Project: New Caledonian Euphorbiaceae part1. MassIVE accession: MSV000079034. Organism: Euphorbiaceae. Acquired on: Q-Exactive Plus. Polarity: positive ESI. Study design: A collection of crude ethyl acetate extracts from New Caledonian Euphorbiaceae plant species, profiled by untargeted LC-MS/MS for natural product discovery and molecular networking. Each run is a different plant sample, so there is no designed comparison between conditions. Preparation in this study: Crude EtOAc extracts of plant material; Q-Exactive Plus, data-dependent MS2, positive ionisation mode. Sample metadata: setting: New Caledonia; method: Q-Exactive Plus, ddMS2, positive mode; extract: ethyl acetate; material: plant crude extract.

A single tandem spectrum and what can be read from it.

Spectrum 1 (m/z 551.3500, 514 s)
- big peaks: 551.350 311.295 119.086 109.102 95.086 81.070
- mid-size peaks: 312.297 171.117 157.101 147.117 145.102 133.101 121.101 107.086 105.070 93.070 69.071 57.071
Fragments with one fitting formula: 171.117 C13H15+, 157.101 C12H13+, 147.117 C11H15+, 145.102 C11H13+, 119.086 C9H11+, 109.102 C8H13+, 107.086 C8H11+, 105.070 C8H9+, 95.086 C7H11+, 93.070 C7H9+, 81.070 C6H9+, 69.071 C5H9+, 57.071 C4H9+.
